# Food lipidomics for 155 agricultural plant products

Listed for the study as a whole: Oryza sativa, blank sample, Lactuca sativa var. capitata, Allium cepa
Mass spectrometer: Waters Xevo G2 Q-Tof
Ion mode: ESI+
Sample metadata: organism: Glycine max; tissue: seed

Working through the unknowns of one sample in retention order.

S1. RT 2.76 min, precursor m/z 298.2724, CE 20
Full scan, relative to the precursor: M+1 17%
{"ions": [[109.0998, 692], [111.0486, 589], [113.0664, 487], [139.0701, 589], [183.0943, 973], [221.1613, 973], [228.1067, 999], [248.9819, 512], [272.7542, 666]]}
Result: Composition C18H36NO2+; not identified further. Much of the strong signal is not assigned to this ion.

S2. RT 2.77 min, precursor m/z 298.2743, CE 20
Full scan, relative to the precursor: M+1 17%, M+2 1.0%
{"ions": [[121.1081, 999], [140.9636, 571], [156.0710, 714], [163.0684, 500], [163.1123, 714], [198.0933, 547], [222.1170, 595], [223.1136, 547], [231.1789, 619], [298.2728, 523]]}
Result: Composition C18H36NO2+; not identified further. A better scan would help confirm this. Much of the strong signal is not assigned to this ion.

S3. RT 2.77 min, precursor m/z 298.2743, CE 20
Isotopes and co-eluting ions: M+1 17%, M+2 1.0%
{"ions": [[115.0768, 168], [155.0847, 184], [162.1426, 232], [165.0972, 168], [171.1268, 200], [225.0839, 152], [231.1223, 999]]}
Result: Composition C18H36NO2+; not identified further. A better scan would help confirm this. Much of the strong signal is not assigned to this ion.

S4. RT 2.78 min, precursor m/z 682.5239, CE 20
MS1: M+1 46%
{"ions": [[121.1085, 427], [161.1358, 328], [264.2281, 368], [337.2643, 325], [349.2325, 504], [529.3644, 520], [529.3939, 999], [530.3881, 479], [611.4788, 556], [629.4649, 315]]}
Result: No confident match or formula.

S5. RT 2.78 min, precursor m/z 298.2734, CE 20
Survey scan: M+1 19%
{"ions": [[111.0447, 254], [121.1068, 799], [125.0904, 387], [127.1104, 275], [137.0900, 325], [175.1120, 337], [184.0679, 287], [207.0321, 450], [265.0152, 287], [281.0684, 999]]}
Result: Ion formula probably C18H36NO2+. Much of the strong signal is not assigned to this ion.

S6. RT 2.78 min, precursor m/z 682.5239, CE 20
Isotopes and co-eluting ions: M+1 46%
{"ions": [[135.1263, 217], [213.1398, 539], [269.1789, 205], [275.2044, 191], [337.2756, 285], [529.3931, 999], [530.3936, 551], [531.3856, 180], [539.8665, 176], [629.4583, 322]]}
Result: Not annotated.

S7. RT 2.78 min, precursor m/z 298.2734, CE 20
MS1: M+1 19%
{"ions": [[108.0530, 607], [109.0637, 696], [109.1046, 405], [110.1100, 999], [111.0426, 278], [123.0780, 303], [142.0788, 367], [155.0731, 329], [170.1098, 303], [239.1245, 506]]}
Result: Composition C18H36NO2+; not identified further. A better scan would help confirm this. Much of the strong signal is not assigned to this ion.

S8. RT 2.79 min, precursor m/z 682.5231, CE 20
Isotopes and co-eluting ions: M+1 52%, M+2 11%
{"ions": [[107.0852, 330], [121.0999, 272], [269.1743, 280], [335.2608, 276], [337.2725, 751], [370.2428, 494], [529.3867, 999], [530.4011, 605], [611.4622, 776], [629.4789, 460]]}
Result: Small ions: 107.0852 C8H11+.

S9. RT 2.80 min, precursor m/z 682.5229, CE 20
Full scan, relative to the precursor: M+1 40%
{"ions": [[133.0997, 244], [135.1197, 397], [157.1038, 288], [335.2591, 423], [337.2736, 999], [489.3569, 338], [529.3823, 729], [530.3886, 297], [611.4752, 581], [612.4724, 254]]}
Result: No annotation.

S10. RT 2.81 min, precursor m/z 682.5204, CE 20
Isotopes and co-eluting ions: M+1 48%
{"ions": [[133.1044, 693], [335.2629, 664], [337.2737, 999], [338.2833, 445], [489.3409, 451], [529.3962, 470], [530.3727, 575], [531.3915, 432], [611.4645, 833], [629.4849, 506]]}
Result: Not annotated.

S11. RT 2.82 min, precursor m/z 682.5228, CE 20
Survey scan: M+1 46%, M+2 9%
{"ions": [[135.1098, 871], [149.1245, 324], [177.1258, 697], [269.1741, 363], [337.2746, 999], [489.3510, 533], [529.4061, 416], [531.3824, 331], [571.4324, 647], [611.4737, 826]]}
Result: Ion formula probably C39H72NO8+.

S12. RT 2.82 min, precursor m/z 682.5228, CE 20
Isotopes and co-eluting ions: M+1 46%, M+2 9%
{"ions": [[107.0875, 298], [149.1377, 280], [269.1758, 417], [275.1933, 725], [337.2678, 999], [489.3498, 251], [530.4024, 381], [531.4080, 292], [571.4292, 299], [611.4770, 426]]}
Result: Unknown.

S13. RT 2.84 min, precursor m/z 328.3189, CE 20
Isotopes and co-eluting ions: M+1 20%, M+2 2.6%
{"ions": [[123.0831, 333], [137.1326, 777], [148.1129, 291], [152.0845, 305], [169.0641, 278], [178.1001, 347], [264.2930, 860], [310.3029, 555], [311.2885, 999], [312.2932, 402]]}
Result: Ion formula probably C20H42NO2+. Much of the strong signal is not assigned to this ion.

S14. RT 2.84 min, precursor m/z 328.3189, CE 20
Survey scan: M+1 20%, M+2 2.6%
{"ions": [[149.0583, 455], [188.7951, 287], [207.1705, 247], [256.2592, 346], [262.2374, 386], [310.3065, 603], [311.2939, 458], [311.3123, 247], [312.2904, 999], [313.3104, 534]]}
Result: Composition C20H42NO2+; not identified further.

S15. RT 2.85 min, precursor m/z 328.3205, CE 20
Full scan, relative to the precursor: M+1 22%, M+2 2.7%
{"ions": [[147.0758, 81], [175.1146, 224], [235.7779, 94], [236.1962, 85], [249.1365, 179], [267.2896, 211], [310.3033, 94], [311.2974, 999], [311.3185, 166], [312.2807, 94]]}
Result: Composition C20H42NO2+; not identified further. A better scan would help confirm this.

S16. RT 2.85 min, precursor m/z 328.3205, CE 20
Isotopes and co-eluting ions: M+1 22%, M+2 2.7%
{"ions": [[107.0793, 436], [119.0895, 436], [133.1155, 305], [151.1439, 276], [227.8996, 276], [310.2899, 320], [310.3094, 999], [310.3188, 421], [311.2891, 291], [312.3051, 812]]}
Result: Composition C20H42NO2+; not identified further. Much of the strong signal is not assigned to this ion.

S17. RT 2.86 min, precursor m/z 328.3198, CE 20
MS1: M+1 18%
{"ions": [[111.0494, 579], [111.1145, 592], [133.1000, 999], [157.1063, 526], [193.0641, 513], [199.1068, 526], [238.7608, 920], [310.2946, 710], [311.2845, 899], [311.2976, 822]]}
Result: Composition C20H42NO2+; not identified further. Much of the strong signal is not assigned to this ion.

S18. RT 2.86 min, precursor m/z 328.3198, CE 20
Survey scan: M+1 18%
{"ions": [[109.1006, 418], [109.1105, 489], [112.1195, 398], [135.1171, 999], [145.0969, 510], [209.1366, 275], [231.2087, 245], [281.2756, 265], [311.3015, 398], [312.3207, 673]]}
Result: Composition C20H42NO2+; not identified further. Much of the strong signal is not assigned to this ion.

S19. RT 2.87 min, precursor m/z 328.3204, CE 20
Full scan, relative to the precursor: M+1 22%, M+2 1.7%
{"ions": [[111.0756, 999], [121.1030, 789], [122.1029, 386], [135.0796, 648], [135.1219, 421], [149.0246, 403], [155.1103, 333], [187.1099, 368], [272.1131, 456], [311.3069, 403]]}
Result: Ion formula probably C20H42NO2+. Much of the strong signal is not assigned to this ion.

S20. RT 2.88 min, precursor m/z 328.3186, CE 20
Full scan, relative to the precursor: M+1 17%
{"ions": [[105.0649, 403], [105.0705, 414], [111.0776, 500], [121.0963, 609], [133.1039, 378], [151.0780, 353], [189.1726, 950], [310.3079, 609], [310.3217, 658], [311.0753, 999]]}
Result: Composition C20H42NO2+; not identified further. A better scan would help confirm this. Much of the strong signal is not assigned to this ion.

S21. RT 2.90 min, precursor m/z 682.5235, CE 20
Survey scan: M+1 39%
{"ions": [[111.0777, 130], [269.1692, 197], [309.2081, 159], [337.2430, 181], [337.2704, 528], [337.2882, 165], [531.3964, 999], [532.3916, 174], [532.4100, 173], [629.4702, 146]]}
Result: No annotation.

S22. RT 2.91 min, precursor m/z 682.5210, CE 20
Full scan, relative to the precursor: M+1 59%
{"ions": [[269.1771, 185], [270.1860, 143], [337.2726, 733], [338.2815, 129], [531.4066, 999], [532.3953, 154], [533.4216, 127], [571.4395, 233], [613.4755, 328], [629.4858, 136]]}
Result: No annotation.

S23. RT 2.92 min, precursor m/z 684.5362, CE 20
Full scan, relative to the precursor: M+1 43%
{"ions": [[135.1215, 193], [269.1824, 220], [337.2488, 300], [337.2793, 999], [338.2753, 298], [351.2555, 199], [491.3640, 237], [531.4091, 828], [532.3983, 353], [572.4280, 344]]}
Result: No confident match or formula.

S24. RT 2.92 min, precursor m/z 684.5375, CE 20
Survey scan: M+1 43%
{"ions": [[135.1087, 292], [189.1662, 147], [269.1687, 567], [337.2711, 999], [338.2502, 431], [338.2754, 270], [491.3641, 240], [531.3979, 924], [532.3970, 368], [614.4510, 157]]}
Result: Not annotated.

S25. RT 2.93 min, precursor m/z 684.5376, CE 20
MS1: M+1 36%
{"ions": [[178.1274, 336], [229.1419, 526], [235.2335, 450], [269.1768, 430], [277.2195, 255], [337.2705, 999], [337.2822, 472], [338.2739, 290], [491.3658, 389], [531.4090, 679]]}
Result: Not annotated.

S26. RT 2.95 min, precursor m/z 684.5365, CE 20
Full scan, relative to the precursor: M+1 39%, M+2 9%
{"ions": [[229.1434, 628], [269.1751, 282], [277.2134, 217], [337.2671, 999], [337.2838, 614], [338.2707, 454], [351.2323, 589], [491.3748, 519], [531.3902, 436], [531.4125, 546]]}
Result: Unknown.

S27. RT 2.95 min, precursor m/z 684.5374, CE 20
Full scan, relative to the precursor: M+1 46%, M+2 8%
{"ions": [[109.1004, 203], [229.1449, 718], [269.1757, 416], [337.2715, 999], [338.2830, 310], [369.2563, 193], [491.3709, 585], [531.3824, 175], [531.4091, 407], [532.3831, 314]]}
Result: Small ions: 109.1004 C8H13+.

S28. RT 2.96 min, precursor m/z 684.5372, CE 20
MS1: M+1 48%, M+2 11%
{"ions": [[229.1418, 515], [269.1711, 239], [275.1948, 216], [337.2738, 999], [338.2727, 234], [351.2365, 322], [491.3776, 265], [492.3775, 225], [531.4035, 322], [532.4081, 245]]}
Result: No confident match or formula.

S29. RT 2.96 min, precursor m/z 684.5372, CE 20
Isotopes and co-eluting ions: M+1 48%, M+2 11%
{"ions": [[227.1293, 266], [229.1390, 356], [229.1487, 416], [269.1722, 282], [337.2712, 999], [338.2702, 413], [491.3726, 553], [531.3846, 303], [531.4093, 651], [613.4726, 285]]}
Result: Unknown.

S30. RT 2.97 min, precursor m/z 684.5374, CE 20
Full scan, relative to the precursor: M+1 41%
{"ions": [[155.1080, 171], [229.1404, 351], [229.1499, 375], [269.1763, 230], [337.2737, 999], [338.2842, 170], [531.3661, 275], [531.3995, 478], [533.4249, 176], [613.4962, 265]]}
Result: No annotation.

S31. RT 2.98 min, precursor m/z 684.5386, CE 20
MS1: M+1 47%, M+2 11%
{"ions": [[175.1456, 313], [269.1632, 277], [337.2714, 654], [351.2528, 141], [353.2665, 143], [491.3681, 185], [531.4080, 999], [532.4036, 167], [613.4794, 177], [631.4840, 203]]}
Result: Not annotated.

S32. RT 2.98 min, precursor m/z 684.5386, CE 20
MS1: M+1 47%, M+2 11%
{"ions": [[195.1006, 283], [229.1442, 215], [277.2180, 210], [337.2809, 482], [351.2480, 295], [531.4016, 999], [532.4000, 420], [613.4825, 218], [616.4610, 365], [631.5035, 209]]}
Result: No annotation.

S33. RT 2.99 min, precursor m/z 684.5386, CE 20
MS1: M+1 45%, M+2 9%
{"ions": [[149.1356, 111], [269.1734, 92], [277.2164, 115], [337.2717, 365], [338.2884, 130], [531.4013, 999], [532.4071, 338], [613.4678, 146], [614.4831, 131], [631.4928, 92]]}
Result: Not annotated.

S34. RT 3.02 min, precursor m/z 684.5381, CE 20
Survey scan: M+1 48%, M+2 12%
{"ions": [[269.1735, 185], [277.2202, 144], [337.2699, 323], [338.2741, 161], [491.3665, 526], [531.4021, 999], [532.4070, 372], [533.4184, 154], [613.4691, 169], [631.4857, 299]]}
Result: Not annotated.
